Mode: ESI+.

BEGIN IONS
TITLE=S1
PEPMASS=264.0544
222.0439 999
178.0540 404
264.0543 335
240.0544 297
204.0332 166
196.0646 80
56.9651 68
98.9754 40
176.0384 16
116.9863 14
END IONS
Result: Likely calcium adduct ion: CaC11H14NO4+. Confidence 0.88.

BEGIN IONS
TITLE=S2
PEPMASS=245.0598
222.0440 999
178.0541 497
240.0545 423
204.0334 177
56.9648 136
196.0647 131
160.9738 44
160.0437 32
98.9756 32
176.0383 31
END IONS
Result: Likely calcium adduct ion: CaC11H13N2O2+. Confidence 0.53.

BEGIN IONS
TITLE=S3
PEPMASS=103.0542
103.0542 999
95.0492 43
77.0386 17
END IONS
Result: Ion formula C8H7+; adduct and structure open.

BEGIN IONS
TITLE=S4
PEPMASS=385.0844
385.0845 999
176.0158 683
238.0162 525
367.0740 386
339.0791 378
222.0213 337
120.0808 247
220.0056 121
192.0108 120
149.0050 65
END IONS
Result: Losses from the precursor: H2O to 367.0740, CH2O2 to 339.0791. By mass alone: 120.0808 C8H10N+.

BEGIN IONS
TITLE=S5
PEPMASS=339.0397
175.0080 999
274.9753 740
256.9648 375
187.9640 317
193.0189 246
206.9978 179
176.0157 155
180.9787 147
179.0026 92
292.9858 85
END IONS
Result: Losses from the precursor: C5H8O4 to 206.9978.

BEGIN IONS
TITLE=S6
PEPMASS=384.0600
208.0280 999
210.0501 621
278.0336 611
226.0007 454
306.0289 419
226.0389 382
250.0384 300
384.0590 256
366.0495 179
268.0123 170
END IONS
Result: Losses from the precursor: H2O to 366.0495, C6H8O6 to 208.0280.

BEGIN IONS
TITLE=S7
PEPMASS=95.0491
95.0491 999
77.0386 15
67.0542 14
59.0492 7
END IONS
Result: Ion C6H7O+, likely [M+H]+ of C6H6O; structure open. Confidence 0.81.
Ranked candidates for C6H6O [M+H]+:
- 31% Phenol, Oc1ccccc1
- 7% Oxepine, C1=CC=COC=C1
- 5% 2-methylidenecyclopent-3-en-1-one, C=C1C=CCC1=O
- 57% something else
Fragment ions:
- 67.0542 C5H7+
- 77.0386 C6H5+
- 95.0491 C6H7O+ (precursor)

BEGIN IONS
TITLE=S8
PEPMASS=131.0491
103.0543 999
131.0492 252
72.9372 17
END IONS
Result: Ion formula C9H7O+; adduct and structure open. Confidence 1.00.
Ranked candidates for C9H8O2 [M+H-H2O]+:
- 27% Cinnamic acid, O=C(O)C=Cc1ccccc1
- 73% something else
Fragment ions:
- 103.0543 C8H7+
- 131.0492 C9H7O+ (precursor)

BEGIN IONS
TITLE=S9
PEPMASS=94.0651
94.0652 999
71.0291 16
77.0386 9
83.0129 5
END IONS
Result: Ion formula C6H8N+; adduct and structure open. May be an in-source fragment.

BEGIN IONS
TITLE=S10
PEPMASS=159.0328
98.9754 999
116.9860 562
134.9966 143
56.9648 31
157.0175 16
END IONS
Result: Likely inorganic or metal-containing ion. Confidence 0.80.

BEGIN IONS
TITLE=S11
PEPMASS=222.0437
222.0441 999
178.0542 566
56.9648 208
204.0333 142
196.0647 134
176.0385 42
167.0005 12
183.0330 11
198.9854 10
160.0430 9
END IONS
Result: Losses from the precursor: H2O to 204.0333, CO2 to 178.0542.

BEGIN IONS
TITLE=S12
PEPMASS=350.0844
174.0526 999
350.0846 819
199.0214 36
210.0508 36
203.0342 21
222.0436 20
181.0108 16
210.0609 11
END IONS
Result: [M+Na]+ of C14H17NO8; probably Acetaminophen glucuronide, CC(=O)Nc1ccc(OC2OC(C(=O)O)C(O)C(O)C2O)cc1 or a near isomer. Confidence 0.74.
Ranked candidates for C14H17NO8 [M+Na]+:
- 74% Acetaminophen glucuronide, CC(=O)Nc1ccc(OC2OC(C(=O)O)C(O)C(O)C2O)cc1
- 12% CC(=O)Nc1ccccc1OC1OC(C(=O)O)C(O)C(O)C1O
- 14% something else
Fragment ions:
- 174.0526 C8H9NNaO2+
- 350.0846 C14H17NNaO8+ (precursor)

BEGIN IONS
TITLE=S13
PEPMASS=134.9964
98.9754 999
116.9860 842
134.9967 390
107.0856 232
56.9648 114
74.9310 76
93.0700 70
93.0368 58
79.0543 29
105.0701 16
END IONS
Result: Likely inorganic or metal-containing ion. Confidence 0.80.

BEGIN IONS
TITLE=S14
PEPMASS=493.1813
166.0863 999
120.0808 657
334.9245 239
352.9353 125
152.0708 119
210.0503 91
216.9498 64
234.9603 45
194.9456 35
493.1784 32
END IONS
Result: Tentatively NC(Cc1cnc[nH]1)C(=O)NC(Cc1c[nH]c2ccccc12)C(=O)NC(CCC(=O)O)C(=O)O or a related isomer (C22H26N6O6, [M+Na]+). Another ion of the same compound would help confirm this. Confidence 0.65.
Fragment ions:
- 120.0808 C8H10N+
- 152.0708 C8H10NO2+
- 166.0863 C9H12NO2+
- 210.0503 C8H8N3O4+
- 493.1784 C22H26N6NaO6+ (precursor)

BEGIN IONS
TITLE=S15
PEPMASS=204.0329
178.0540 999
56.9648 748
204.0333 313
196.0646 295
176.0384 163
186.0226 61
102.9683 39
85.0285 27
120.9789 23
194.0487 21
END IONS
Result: Likely calcium adduct ion: CaC6H13N2OCl+. Confidence 0.54.

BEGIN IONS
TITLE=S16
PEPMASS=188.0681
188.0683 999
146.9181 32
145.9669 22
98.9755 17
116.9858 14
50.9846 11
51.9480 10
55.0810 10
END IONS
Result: Ion formula C9H11NNaO2+; adduct and structure open. Another ion of the same compound would help confirm this.

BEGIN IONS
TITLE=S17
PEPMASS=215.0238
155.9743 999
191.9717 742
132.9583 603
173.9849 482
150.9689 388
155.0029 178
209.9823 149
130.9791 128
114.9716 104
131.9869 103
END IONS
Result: Likely inorganic or metal-containing ion. Confidence 0.80.

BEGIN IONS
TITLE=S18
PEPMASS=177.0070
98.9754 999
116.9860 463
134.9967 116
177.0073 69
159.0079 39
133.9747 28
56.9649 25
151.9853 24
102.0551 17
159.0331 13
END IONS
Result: Likely calcium adduct ion: CaC4H9O5+. Confidence 0.76.

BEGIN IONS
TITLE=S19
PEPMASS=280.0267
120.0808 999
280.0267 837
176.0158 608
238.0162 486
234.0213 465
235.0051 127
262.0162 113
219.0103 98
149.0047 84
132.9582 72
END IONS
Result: Likely iron adduct ion: FeC11H14NO4+. Confidence 0.78.

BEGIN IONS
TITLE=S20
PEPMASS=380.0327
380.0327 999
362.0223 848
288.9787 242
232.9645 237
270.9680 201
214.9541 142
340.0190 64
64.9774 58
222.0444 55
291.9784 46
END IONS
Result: Likely inorganic or metal-containing ion. Confidence 0.65.

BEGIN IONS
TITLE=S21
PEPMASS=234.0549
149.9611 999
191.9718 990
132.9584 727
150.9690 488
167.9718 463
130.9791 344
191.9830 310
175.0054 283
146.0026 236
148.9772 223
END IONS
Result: Likely iron adduct ion: FeC8H18O4+. Confidence 0.95.

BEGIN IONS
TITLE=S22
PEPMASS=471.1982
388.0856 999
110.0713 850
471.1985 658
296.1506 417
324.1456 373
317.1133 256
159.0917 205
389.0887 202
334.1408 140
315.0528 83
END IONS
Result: Ion formula C22H27N6O6+; adduct and structure open. Class: Polypeptides. Confidence 0.99.
Fragment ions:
- 110.0713 C5H8N3+
- 159.0917 C10H11N2+
- 296.1506 C16H18N5O+
- 317.1133 C16H17N2O5+
- 324.1456 C17H18N5O2+
- 334.1408 C16H20N3O5+
- 471.1985 C22H27N6O6+ (precursor)

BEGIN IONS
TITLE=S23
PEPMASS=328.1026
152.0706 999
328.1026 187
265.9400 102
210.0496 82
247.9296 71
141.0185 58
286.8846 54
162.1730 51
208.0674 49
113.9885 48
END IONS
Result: Tentatively Acetaminophen glucuronide, CC(=O)Nc1ccc(OC2OC(C(=O)O)C(O)C(O)C2O)cc1 or a related isomer (C14H17NO8, [M+H]+). Confidence 0.55.
Ranked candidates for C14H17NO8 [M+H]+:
- 55% Acetaminophen glucuronide, CC(=O)Nc1ccc(OC2OC(C(=O)O)C(O)C(O)C2O)cc1
- 45% something else
Fragment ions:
- 141.0185 C6H5O4+
- 152.0706 C8H10NO2+
- 328.1026 C14H18NO8+ (precursor)

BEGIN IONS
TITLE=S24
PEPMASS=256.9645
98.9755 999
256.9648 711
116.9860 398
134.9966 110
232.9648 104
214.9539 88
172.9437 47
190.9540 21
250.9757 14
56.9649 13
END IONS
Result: Likely inorganic or metal-containing ion. Confidence 0.80.

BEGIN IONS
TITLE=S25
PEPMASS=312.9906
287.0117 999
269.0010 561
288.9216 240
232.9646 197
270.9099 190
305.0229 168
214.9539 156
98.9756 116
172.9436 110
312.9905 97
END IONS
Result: Likely inorganic or metal-containing ion. Confidence 0.65.

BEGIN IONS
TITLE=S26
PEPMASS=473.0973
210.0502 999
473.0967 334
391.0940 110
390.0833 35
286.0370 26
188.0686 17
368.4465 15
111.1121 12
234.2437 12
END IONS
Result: Candidate ion formulas, none certain: C22H23ClNaO8+ (score 0.24, explains 84%).

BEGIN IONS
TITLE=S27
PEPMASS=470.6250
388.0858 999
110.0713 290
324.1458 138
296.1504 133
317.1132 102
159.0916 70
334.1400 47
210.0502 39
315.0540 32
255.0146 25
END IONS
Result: By mass alone: 159.0916 C10H11N2+, 110.0713 C5H8N3+.

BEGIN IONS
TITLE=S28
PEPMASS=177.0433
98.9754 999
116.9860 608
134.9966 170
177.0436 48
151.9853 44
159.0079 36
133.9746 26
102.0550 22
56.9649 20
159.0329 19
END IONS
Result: Likely calcium adduct ion: CaC5H13O4+. Confidence 0.96.

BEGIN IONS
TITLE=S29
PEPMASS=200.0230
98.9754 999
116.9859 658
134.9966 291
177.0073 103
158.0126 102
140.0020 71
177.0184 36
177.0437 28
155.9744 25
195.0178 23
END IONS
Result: Likely inorganic or metal-containing ion. Confidence 0.80.

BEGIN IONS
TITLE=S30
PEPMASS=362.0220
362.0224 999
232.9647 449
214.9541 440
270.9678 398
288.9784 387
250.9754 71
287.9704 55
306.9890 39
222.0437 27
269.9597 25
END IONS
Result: Likely inorganic or metal-containing ion. Confidence 0.65.
